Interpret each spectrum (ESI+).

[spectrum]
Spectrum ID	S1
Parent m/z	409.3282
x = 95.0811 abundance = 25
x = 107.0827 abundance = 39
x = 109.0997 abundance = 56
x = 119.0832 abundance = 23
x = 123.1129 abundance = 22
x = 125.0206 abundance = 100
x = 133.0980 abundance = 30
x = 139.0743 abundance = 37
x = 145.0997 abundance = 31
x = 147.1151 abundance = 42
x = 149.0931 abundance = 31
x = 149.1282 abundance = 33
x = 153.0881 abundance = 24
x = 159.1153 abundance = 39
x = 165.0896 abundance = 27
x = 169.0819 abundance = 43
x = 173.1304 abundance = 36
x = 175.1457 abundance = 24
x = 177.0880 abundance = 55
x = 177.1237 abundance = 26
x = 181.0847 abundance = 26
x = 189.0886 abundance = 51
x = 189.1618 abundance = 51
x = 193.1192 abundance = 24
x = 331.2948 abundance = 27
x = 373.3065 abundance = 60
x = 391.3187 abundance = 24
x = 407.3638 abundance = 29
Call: Neutral losses: H2O to 391.3187, 2 H2O to 373.3065. Small ions: 149.1282 C6H17N2O2+. Retention 8.2 min.

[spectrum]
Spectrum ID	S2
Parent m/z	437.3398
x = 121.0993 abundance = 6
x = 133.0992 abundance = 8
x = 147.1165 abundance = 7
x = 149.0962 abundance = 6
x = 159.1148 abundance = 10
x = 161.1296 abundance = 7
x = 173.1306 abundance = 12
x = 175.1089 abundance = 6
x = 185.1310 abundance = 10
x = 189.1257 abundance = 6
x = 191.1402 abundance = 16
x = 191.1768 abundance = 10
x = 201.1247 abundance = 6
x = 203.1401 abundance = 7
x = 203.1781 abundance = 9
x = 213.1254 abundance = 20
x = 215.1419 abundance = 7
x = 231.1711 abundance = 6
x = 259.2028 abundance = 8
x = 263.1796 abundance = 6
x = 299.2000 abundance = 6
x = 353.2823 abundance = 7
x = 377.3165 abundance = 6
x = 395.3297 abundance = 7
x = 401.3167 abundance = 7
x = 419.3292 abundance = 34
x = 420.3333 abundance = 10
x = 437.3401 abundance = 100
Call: Composition C30H45O2+; not identified further. This scan alone may not settle the call. Retention 8.2 min.

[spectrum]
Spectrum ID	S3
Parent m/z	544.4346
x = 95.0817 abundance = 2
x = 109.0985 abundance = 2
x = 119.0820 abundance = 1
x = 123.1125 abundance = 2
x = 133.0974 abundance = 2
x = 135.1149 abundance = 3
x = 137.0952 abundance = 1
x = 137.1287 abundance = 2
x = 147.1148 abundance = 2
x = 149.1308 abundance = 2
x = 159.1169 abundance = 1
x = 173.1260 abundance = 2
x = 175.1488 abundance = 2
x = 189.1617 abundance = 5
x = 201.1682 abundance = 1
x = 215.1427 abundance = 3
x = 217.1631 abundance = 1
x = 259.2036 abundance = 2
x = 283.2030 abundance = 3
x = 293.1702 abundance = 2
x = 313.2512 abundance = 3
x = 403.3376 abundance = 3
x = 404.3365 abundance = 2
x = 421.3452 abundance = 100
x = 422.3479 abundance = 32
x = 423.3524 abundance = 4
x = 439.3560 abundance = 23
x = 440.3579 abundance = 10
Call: C34H58NO4+; most likely C34H54O4 as [M+NH4]+. No structure assigned. Much of the strong signal is not assigned to this ion. Retention 8.3 min.

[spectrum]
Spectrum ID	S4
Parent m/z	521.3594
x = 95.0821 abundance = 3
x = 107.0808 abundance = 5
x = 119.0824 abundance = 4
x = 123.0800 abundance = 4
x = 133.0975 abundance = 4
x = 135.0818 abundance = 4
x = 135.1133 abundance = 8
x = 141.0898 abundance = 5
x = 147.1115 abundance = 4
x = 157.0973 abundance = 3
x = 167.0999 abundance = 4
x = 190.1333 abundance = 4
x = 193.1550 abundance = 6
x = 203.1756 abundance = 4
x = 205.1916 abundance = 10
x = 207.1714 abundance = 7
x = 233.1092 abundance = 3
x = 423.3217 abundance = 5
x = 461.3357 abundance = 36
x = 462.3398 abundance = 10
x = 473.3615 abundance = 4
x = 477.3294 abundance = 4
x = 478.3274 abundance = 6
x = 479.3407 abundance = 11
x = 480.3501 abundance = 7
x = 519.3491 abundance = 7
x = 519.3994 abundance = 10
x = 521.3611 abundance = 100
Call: Best ion formula, uncertain: C32H50NaO4+. Retention 8.3 min.

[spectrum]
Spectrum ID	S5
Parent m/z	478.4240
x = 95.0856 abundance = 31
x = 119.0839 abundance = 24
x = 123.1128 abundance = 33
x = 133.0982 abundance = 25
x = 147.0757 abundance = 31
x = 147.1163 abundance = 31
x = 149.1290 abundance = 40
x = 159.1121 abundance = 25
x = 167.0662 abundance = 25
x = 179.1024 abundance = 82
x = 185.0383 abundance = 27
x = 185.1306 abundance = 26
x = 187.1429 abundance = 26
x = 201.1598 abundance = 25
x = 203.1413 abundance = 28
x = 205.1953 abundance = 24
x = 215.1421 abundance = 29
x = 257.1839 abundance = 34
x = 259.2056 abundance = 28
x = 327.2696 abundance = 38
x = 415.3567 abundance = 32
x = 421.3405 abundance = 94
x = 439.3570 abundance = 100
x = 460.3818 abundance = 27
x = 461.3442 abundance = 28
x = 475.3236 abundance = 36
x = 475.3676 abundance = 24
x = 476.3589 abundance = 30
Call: Best ion formula, uncertain: C30H56NO3+. Much of the strong signal is not assigned to this ion. Retention 8.3 min.

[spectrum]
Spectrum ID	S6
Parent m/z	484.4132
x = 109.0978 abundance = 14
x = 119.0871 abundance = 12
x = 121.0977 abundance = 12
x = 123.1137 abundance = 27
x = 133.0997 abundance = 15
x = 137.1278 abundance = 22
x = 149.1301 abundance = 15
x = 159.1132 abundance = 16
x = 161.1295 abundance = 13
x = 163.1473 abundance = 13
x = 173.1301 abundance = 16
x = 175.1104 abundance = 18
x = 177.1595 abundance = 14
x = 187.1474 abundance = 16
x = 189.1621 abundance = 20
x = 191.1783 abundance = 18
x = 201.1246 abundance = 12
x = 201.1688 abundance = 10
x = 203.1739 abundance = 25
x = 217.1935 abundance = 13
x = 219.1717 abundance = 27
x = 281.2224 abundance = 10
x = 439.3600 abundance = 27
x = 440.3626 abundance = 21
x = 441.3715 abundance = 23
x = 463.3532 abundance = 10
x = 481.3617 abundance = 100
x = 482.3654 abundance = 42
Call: Best ion formula, uncertain: C32H54NO2+. Much of the strong signal is not assigned to this ion. Retention 8.3 min.

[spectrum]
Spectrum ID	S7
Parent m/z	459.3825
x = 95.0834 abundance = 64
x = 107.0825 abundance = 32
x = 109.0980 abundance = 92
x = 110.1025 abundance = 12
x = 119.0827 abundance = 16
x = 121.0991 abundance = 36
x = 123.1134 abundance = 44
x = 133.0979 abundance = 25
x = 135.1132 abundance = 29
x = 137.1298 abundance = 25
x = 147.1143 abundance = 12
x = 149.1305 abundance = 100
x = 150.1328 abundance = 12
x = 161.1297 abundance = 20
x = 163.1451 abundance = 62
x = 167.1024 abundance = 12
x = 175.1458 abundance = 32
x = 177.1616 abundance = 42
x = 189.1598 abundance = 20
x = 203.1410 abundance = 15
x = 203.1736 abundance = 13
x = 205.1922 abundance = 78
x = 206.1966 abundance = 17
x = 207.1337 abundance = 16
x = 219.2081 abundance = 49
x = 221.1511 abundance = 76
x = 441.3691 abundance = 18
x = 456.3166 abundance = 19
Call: Best ion formula, uncertain: C30H51O3+. Another ion of the same compound would help confirm this. Much of the strong signal is not assigned to this ion. Retention 8.3 min.

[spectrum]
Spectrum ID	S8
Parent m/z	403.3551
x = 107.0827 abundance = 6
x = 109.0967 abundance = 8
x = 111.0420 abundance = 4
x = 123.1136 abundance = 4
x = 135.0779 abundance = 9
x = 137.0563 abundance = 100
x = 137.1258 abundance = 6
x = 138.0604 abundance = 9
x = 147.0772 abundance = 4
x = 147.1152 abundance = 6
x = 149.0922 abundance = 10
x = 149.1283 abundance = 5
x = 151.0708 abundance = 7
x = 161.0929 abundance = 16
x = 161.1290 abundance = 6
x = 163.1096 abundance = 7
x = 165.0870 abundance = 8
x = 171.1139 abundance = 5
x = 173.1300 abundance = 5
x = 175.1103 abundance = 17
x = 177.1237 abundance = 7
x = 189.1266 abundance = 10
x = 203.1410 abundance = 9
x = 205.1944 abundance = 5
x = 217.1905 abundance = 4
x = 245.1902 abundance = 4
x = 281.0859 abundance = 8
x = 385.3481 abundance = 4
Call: Best ion formula, uncertain: C27H47O2+. This scan alone may not settle the call. Much of the strong signal is not assigned to this ion. Retention 8.3 min.

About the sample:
Source: Atta texana
Mass spectrometer: maXis
Sample metadata: method: C18 reversed phase LC, maXis Q-TOF, ESI positive; setting: fungus garden layer D; material: fungus garden; extract: dichloromethane-methanol (2:1)
Study: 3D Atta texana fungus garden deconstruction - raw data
